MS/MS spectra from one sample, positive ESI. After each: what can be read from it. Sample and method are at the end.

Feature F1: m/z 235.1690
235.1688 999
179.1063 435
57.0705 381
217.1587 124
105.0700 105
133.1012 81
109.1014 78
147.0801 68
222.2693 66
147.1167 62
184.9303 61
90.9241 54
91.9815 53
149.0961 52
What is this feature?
C15H23O2+; most likely C15H22O2 as [M+H]+. No structure assigned. Observed at 9.3 min.
Annotated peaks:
57.0705 C4H9+
105.0700 C8H9+
109.1014 C8H13+
133.1012 C10H13+
147.0801 C10H11O+ (loss of C5H12O)
147.1167 C11H15+ (loss of C4H8O2)
149.0961 C10H13O+ (loss of C5H10O)
179.1063 C11H15O2+ (loss of C4H8)
217.1587 C15H21O+ (loss of H2O)
235.1688 C15H23O2+ (precursor)

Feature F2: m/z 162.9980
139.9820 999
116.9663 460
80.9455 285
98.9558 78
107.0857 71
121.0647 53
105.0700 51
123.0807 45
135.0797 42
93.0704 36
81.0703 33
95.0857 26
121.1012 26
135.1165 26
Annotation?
Reads as inorganic or metal-containing ion. Observed at 9.4 min.

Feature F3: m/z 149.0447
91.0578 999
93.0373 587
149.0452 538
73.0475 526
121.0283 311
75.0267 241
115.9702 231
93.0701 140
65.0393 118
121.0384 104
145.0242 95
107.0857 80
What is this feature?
No confident match or formula. Observed at 9.7 min.

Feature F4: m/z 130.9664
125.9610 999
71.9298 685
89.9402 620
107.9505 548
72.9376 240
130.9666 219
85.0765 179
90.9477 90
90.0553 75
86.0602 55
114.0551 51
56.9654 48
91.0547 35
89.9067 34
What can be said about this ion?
Reads as inorganic or metal-containing ion. Observed at 8.9 min.

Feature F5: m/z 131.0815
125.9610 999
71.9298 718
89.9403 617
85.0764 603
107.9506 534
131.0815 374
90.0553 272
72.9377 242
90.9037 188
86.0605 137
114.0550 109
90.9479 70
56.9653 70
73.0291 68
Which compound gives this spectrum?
C5H11N2O2+; most likely C5H10N2O2 as [M+H]+. No structure assigned. Much of the strong signal is not assigned to this ion. Observed at 9.3 min.

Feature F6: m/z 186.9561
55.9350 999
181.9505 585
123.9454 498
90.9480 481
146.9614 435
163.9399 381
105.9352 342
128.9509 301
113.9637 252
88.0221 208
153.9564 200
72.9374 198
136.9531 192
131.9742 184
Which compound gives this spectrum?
Reads as inorganic or metal-containing ion. Observed at 9.2 min.

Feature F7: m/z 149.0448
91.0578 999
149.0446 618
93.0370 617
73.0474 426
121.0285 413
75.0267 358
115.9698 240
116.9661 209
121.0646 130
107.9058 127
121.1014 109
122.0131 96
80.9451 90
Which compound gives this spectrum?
No confident match or formula. Observed at 8.8 min.

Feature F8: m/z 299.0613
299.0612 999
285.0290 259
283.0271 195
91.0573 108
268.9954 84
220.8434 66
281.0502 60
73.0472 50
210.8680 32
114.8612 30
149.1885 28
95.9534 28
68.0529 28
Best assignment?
Reads as metal adduct ion. Observed at 9.3 min.

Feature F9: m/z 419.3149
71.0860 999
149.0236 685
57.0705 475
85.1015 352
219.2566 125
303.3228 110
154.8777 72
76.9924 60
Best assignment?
C26H43O4+; most likely C26H42O4 as [M+H]+. No structure assigned. Likely class: Benzene and substituted derivatives. Observed at 10.0 min.
Annotated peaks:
57.0705 C4H9+
71.0860 C5H11+
85.1015 C6H13+
149.0236 C8H5O3+
Ranked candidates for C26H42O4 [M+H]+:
30% Diisononyl phthalate, CC(C)CCCCCCOC(=O)c1ccccc1C(=O)OCCCCCCC(C)C
5% Bis(3,5,5-trimethylhexyl) phthalate, CC(CCOC(=O)c1ccccc1C(=O)OCCC(C)CC(C)(C)C)CC(C)(C)C
3% bis(2,4-dimethylheptyl) benzene-1,2-dicarboxylate, CCCC(C)CC(C)COC(=O)c1ccccc1C(=O)OCC(C)CC(C)CCC
62% none of these

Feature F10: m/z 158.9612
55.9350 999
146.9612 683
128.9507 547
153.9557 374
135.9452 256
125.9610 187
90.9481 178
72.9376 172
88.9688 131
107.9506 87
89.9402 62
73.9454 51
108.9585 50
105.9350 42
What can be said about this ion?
Reads as inorganic or metal-containing ion. Observed at 8.6 min.

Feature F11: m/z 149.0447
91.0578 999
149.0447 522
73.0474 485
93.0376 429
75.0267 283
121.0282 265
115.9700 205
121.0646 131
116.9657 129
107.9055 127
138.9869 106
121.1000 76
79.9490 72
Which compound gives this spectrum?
Unassigned. Observed at 9.1 min.

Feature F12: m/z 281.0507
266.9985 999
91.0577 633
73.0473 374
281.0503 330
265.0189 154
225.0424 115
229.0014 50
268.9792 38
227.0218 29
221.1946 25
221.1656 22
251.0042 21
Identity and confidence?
Reads as siloxane background ion. Observed at 10.0 min.

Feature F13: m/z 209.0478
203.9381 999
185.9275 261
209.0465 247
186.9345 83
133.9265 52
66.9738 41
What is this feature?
Reads as inorganic or metal-containing ion. A better scan would help confirm this. Observed at 8.8 min.

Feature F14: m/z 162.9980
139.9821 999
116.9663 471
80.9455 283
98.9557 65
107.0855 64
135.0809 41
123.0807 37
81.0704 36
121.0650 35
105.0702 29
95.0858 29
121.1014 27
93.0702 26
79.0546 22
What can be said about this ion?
Reads as inorganic or metal-containing ion. Observed at 9.7 min.

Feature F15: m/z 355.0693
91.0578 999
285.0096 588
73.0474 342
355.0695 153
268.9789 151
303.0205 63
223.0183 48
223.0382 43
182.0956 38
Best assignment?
Reads as siloxane background ion. Observed at 10.0 min.

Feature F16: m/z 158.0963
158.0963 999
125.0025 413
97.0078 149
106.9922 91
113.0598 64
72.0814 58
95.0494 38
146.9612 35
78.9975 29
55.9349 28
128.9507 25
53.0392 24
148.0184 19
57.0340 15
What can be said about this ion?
No annotation. Observed at 9.9 min.

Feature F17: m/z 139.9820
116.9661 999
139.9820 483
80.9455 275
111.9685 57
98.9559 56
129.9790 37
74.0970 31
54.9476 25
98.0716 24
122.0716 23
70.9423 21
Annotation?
Reads as inorganic or metal-containing ion. Observed at 9.2 min.

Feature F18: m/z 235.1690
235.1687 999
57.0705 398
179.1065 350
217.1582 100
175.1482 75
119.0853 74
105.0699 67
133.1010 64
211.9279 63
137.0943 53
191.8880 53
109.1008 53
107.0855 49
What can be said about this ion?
C15H23O2+; most likely C15H22O2 as [M+H]+. No structure assigned. Observed at 8.7 min.
Annotated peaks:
57.0705 C4H9+
105.0699 C8H9+
107.0855 C8H11+
109.1008 C8H13+
119.0853 C9H11+
133.1010 C10H13+
175.1482 C13H19+ (loss of C2H4O2)
179.1065 C11H15O2+ (loss of C4H8)
217.1582 C15H21O+ (loss of H2O)
235.1687 C15H23O2+ (precursor)

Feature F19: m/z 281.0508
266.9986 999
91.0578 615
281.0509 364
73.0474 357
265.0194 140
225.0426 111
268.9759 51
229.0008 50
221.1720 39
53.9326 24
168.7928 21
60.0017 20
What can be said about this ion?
Reads as siloxane background ion. Observed at 9.5 min.

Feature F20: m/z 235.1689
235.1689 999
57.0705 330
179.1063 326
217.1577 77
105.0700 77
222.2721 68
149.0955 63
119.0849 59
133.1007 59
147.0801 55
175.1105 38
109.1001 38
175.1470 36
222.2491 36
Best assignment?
C15H23O2+; most likely C15H22O2 as [M+H]+. No structure assigned. Observed at 10.0 min.
Annotated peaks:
57.0705 C4H9+
105.0700 C8H9+
119.0849 C9H11+
133.1007 C10H13+
147.0801 C10H11O+ (loss of C5H12O)
149.0955 C10H13O+ (loss of C5H10O)
179.1063 C11H15O2+ (loss of C4H8)
235.1689 C15H23O2+ (precursor)
Ranked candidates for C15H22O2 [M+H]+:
7% Petasol, C=C(C)C1CC2(C)C(=CC1=O)CCC(O)C2C
6% 3,5-ditert-butyl-4-oxocyclohexa-1,5-diene-1-carbaldehyde, CC(C)(C)C1=CC(C=O)=CC(C(C)(C)C)C1=O
4% C=C1C=C(C(C)(C)C)C(=O)C(C(C)(C)CO)=C1
4% 5,7-ditert-butyl-1-oxaspiro[2.5]octa-4,7-dien-6-one, CC(C)(C)C1=CC2(C=C(C(C)(C)C)C1=O)CO2
79% none of these

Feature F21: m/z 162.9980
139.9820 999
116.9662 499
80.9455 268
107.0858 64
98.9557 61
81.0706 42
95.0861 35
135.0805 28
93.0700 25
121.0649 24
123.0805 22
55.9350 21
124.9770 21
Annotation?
Reads as inorganic or metal-containing ion. Observed at 8.7 min.

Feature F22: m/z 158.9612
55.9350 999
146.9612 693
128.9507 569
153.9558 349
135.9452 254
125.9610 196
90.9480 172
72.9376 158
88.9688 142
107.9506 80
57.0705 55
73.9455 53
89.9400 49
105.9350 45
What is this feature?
Reads as inorganic or metal-containing ion. Observed at 9.9 min.

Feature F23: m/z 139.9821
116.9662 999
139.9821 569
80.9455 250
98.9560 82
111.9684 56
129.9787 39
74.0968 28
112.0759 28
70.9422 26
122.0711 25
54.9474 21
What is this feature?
Reads as inorganic or metal-containing ion. Observed at 9.6 min.

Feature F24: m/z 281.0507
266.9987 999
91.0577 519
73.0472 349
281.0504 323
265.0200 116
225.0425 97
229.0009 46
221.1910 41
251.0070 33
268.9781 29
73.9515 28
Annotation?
Reads as siloxane background ion. Observed at 9.1 min.

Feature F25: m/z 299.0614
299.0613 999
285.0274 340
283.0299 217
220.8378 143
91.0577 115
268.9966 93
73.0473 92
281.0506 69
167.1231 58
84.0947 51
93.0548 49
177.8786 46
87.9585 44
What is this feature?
Reads as metal adduct ion. Observed at 8.9 min.

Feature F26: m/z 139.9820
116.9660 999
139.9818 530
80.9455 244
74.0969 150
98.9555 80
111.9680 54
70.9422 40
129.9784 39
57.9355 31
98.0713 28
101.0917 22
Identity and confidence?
Reads as inorganic or metal-containing ion. Observed at 8.7 min.

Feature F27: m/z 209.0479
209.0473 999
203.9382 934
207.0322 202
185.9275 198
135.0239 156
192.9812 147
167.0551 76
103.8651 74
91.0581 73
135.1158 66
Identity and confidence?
Reads as inorganic or metal-containing ion. Observed at 9.5 min.

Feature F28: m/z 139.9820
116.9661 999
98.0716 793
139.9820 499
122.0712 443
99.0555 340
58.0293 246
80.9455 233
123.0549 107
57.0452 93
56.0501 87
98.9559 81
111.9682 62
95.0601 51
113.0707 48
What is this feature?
Reads as inorganic or metal-containing ion. Observed at 9.9 min.

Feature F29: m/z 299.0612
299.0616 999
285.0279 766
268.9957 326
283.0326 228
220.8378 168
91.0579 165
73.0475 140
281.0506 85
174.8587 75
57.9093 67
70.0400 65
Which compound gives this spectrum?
Reads as metal adduct ion. Observed at 10.0 min.

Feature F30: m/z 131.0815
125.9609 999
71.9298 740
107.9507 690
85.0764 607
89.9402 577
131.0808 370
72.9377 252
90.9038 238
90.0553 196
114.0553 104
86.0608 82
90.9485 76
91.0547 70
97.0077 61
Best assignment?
C5H11N2O2+; most likely C5H10N2O2 as [M+H]+. No structure assigned. Much of the strong signal is not assigned to this ion. Observed at 9.7 min.

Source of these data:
Sample origin: Streptomyces sp.
MS platform: Q Exactive HF
Dataset: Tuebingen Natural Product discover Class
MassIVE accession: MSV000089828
